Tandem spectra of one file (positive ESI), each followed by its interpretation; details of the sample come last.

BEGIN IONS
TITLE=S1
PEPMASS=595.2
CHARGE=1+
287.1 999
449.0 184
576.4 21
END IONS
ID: Tentatively Cyanidin-3-O-rutinoside, CC1OC(OCC2OC(Oc3cc4c(O)cc(O)cc4[o+]c3-c3ccc(O)c(O)c3)C(O)C(O)C2O)C(O)C(O)C1O or a related isomer (C27H31O15, [M]+). Likely class: Flavonoids. A better scan would help confirm this. It comes off at 21.2 min. Collision energy 35.
Ranked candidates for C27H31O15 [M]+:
  Cyanidin-3-O-rutinoside, CC1OC(OCC2OC(Oc3cc4c(O)cc(O)cc4[o+]c3-c3ccc(O)c(O)c3)C(O)C(O)C2O)C(O)C(O)C1O: 52%
  none of these: 48%

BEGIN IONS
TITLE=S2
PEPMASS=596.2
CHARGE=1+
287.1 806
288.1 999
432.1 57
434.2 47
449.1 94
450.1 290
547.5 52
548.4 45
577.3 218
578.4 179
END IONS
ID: Best ion formula, uncertain: C27H31O15+. The selected precursor is its M+1 isotope peak. It comes off at 21.2 min. Collision energy 35.

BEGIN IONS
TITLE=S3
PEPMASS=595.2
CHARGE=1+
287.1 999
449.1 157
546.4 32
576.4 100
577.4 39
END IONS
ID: Best ion formula, uncertain: C27H31O15+. A better scan would help confirm this. It comes off at 21.2 min. Collision energy 35.

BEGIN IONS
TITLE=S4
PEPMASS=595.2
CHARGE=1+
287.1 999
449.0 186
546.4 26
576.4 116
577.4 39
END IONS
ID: Tentatively Cyanidin-3-O-rutinoside, CC1OC(OCC2OC(Oc3cc4c(O)cc(O)cc4[o+]c3-c3ccc(O)c(O)c3)C(O)C(O)C2O)C(O)C(O)C1O or a related isomer (C27H31O15, [M]+). Likely class: Flavonoids. A better scan would help confirm this. It comes off at 21.3 min. Collision energy 35.
Ranked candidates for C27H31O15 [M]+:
  Cyanidin-3-O-rutinoside, CC1OC(OCC2OC(Oc3cc4c(O)cc(O)cc4[o+]c3-c3ccc(O)c(O)c3)C(O)C(O)C2O)C(O)C(O)C1O: 52%
  none of these: 48%

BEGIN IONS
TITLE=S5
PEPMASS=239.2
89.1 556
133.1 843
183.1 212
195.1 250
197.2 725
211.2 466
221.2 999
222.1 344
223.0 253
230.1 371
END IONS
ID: Best ion formula, uncertain: C14H27N2O+. A better scan would help confirm this. It comes off at 24.1 min. Collision energy 35.

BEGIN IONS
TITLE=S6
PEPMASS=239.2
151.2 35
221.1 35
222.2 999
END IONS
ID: Best ion formula, uncertain: C14H27N2O+. A better scan would help confirm this. It comes off at 24.2 min. Collision energy 35.

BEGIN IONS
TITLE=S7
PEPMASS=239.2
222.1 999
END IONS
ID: Best ion formula, uncertain: C14H27N2O+. A better scan would help confirm this. It comes off at 24.3 min. Collision energy 35.

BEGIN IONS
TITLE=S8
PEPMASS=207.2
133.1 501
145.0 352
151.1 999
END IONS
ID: Best ion formula, uncertain: C10H23O4+. A better scan would help confirm this. It comes off at 25.0 min. Collision energy 35.

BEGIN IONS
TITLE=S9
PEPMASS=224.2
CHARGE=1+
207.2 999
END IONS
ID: Best ion formula, uncertain: C10H26NO4+. This ion alone may not settle the call. It comes off at 25.0 min. Collision energy 35.

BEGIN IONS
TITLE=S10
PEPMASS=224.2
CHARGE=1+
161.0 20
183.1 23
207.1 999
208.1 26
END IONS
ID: Best ion formula, uncertain: C10H26NO4+. This ion alone may not settle the call. It comes off at 25.1 min. Collision energy 35.

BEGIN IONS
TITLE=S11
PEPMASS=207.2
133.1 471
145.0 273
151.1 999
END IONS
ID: Best ion formula, uncertain: C10H23O4+. A better scan would help confirm this. It comes off at 25.1 min. Collision energy 35.

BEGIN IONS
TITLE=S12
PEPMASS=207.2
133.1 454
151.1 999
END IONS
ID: Best ion formula, uncertain: C10H23O4+. A better scan would help confirm this. It comes off at 25.1 min. Collision energy 35.

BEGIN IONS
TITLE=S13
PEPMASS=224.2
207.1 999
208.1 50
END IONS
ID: Best ion formula, uncertain: C10H26NO4+. This ion alone may not settle the call. It comes off at 25.1 min. Collision energy 35.

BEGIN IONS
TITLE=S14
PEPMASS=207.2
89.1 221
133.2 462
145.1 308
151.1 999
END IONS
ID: Best ion formula, uncertain: C10H23O4+. A better scan would help confirm this. It comes off at 25.1 min. Collision energy 35.

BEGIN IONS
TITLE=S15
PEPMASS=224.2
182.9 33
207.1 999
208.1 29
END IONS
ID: Best ion formula, uncertain: C10H26NO4+. This ion alone may not settle the call. It comes off at 25.2 min. Collision energy 35.

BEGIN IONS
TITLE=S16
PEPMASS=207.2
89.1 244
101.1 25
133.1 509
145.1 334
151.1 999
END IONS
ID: Best ion formula, uncertain: C10H23O4+. A better scan would help confirm this. It comes off at 25.2 min. Collision energy 35.

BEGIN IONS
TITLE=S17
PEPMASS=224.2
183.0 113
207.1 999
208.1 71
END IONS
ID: Best ion formula, uncertain: C10H26NO4+. This ion alone may not settle the call. It comes off at 25.2 min. Collision energy 35.

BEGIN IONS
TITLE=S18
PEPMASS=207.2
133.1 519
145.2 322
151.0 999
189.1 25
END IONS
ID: Best ion formula, uncertain: C10H23O4+. A better scan would help confirm this. It comes off at 25.2 min. Collision energy 35.

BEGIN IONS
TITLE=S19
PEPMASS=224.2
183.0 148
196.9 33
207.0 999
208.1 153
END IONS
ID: Best ion formula, uncertain: C10H26NO4+. This ion alone may not settle the call. It comes off at 25.2 min. Collision energy 35.

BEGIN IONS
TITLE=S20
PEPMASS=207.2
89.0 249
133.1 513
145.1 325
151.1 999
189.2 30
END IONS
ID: Best ion formula, uncertain: C10H23O4+. A better scan would help confirm this. It comes off at 25.2 min. Collision energy 35.

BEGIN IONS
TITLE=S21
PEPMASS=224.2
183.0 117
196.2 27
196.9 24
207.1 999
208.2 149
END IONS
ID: Best ion formula, uncertain: C10H26NO4+. This ion alone may not settle the call. It comes off at 25.3 min. Collision energy 35.

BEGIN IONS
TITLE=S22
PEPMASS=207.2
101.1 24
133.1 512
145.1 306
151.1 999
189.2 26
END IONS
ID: Best ion formula, uncertain: C10H23O4+. A better scan would help confirm this. It comes off at 25.3 min. Collision energy 35.

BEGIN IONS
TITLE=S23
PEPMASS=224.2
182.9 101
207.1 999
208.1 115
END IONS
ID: Reads as siloxane background ion. A better scan would help confirm this. It comes off at 25.3 min. Collision energy 35.

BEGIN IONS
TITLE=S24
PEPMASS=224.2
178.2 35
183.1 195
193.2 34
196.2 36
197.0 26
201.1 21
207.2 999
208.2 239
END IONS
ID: Best ion formula, uncertain: C10H26NO4+. This ion alone may not settle the call. It comes off at 25.3 min. Collision energy 35.

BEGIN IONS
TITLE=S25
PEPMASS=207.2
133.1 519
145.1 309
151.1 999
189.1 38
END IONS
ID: Best ion formula, uncertain: C10H23O4+. A better scan would help confirm this. It comes off at 25.3 min. Collision energy 35.

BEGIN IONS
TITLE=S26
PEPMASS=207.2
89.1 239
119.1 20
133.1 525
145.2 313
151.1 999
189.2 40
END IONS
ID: Best ion formula, uncertain: C10H23O4+. A better scan would help confirm this. It comes off at 25.4 min. Collision energy 35.

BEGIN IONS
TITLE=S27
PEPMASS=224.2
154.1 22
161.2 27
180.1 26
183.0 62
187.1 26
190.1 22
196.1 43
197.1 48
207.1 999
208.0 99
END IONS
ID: Reads as siloxane background ion. A better scan would help confirm this. It comes off at 25.4 min. Collision energy 35.

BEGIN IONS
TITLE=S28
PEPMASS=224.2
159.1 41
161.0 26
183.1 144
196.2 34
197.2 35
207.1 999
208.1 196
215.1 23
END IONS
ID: Reads as siloxane background ion. A better scan would help confirm this. It comes off at 25.4 min. Collision energy 35.

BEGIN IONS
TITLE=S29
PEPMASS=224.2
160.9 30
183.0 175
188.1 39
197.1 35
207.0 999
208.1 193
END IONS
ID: Best ion formula, uncertain: C10H26NO4+. This ion alone may not settle the call. It comes off at 25.6 min. Collision energy 35.

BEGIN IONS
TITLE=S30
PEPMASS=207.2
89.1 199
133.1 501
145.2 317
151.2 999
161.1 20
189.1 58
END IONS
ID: Best ion formula, uncertain: C10H23O4+. A better scan would help confirm this. It comes off at 25.6 min. Collision energy 35.

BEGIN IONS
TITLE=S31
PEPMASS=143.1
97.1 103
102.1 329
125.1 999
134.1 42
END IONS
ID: Best ion formula, uncertain: C7H15N2O+. It comes off at 25.6 min. Collision energy 35.

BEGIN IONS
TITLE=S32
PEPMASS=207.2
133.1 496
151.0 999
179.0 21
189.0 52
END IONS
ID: Best ion formula, uncertain: C10H23O4+. A better scan would help confirm this. It comes off at 25.6 min. Collision energy 35.

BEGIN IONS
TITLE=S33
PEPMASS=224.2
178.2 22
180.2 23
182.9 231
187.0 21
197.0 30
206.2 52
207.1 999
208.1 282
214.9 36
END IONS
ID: Best ion formula, uncertain: C10H26NO4+. This ion alone may not settle the call. It comes off at 25.6 min. Collision energy 35.

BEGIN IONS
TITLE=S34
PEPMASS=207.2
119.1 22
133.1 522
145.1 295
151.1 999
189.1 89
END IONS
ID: Best ion formula, uncertain: C10H23O4+. A better scan would help confirm this. It comes off at 25.7 min. Collision energy 35.

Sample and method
Listed for the study as a whole: Solanum lycopersicum, Solanum peruvianum, Solanum pennellii, Solanum galapagense
Mass spectrometer: LTQ-FT (Thermo Fisher Scientific)
This injection: cultivar: Micro-Tom; organism: Solanum lycopersicum; tissue: fruit
Study: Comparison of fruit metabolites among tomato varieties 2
